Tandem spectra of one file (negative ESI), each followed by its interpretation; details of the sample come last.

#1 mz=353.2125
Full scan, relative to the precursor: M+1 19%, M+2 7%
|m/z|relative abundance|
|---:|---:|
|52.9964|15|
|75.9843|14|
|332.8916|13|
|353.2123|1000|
Best ion formula, uncertain: C23H29O3-. This scan alone may not settle the call. Eluted at 28.9 min. CE 21.5.

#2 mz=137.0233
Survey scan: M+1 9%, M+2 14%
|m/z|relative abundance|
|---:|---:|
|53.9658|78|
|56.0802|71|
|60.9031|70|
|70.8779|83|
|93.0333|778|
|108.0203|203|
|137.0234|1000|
Losses from the precursor: CO2 to 93.0333. Eluted at 28.9 min. CE 21.5.

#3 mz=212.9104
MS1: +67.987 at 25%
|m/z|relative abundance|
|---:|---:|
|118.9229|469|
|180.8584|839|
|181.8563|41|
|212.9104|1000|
Likely inorganic or metal-containing ion. Estimated probability 0.80. Eluted at 28.9 min. CE 21.5.

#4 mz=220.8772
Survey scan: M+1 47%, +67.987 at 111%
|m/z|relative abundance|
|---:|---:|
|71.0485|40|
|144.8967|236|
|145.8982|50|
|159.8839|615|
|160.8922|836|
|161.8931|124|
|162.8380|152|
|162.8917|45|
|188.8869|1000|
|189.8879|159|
Likely inorganic or metal-containing ion. Estimated probability 0.80. Eluted at 28.9 min. CE 21.5.

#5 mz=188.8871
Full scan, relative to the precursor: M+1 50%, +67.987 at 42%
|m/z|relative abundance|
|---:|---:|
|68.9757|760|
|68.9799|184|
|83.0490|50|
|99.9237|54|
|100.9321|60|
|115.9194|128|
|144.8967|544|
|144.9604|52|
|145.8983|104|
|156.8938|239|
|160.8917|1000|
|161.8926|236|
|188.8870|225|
Likely inorganic or metal-containing ion. Estimated probability 0.80. Eluted at 28.9 min. CE 21.5.

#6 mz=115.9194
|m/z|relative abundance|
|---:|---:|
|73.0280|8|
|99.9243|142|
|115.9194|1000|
Likely inorganic or metal-containing ion. This scan alone may not settle the call. Estimated probability 0.78. Eluted at 28.9 min. CE 21.5.

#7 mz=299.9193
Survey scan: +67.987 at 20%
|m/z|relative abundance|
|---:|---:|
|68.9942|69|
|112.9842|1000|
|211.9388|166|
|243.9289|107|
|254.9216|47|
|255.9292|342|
Likely inorganic or metal-containing ion. Estimated probability 0.80. Eluted at 29.0 min. CE 21.5.

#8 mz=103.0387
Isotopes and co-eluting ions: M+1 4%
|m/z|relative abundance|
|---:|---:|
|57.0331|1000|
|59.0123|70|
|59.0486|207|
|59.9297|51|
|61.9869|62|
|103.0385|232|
Losses from the precursor: CO2 to 59.0486, CH2O2 to 57.0331. Eluted at 29.0 min. CE 21.5.

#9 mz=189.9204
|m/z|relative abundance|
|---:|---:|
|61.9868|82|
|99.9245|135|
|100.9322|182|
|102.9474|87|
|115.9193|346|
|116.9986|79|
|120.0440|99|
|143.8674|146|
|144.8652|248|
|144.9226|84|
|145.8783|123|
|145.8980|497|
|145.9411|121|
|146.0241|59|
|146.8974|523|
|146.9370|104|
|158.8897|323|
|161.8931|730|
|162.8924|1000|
Likely inorganic or metal-containing ion. Estimated probability 0.80. The spectrum may be mixed. Eluted at 29.0 min. CE 21.5.

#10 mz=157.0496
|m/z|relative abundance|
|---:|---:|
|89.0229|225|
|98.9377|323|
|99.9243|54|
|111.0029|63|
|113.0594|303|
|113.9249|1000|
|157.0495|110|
Likely inorganic or metal-containing ion. This scan alone may not settle the call. Estimated probability 0.78. The spectrum may be mixed. Eluted at 29.0 min. CE 21.5.

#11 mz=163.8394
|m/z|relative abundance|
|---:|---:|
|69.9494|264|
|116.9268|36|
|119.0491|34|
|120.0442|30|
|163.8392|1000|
Likely inorganic or metal-containing ion. Estimated probability 0.80. Eluted at 29.0 min. CE 21.5.

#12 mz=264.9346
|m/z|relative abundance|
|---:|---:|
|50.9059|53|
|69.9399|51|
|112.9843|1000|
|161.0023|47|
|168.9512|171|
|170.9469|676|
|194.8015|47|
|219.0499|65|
Likely inorganic or metal-containing ion. Estimated probability 0.80. Eluted at 29.0 min. CE 21.5.

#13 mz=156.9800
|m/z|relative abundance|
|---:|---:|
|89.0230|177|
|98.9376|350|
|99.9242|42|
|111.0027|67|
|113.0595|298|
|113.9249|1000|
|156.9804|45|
Likely inorganic or metal-containing ion. Estimated probability 0.80. The spectrum may be mixed. Eluted at 29.0 min. CE 21.5.

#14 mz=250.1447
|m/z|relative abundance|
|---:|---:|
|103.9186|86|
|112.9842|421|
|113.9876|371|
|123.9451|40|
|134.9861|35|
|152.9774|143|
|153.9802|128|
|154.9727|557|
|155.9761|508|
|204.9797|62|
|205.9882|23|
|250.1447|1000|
Likely inorganic or metal-containing ion. Estimated probability 0.80. The spectrum may be mixed. Eluted at 29.0 min. CE 21.5.

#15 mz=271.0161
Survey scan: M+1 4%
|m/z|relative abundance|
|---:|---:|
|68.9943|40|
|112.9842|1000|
Likely inorganic or metal-containing ion. Estimated probability 0.80. Eluted at 29.0 min. CE 21.5.

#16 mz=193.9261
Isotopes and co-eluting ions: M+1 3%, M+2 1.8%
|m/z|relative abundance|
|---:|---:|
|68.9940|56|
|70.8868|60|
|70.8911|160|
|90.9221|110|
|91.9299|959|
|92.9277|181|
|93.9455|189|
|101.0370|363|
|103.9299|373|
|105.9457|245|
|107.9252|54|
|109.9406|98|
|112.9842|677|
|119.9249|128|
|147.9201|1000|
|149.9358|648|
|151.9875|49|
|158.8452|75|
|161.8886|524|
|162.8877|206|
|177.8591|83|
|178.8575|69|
Likely inorganic or metal-containing ion. Estimated probability 0.80. Eluted at 29.0 min. CE 21.5.

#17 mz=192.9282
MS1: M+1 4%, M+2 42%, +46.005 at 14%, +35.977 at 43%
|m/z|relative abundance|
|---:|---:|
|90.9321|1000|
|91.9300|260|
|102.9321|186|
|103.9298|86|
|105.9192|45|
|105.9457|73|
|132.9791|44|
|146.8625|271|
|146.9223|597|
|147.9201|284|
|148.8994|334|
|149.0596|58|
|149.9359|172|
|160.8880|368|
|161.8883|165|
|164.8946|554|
Likely inorganic or metal-containing ion. Estimated probability 0.80. Eluted at 29.0 min. CE 21.5.

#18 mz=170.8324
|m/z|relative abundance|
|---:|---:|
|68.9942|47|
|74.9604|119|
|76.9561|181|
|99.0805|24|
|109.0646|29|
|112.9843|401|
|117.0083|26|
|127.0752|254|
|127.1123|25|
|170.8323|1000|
Likely inorganic or metal-containing ion. Estimated probability 0.80. The spectrum may be mixed. Eluted at 29.0 min. CE 21.5.

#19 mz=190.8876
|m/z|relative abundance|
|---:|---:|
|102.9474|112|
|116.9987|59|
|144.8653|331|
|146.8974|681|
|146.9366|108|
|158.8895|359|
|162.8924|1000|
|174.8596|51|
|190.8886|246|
Likely inorganic or metal-containing ion. Estimated probability 0.80. The spectrum may be mixed. Eluted at 29.0 min. CE 21.5.

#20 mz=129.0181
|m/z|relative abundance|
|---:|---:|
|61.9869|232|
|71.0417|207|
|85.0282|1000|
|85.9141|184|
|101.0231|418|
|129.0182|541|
Losses from the precursor: CO to 101.0231, CO2 to 85.0282. The spectrum may be mixed. Eluted at 29.0 min. CE 21.5.

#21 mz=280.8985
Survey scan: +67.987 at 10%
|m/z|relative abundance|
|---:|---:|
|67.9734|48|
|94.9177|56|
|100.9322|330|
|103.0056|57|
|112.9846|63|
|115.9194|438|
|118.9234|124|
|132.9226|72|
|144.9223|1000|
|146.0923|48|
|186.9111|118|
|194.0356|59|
Likely inorganic or metal-containing ion. Estimated probability 0.80. Eluted at 29.0 min. CE 21.5.

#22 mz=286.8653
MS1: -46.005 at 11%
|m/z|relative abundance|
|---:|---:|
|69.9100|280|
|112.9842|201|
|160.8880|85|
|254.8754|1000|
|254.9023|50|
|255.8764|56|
Likely inorganic or metal-containing ion. This scan alone may not settle the call. Estimated probability 0.78. Eluted at 29.0 min. CE 21.5.

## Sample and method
Species: Solanum lycopersicum
Acquired on: Thermo Q Exactive Plus Orbitrap
Method: C30 reversed phase, negative mode
Extract: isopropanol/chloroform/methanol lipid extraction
Treatment: hypoxia (48 h waterlogging)
Strain: Moneymaker
Material: roots
Dataset: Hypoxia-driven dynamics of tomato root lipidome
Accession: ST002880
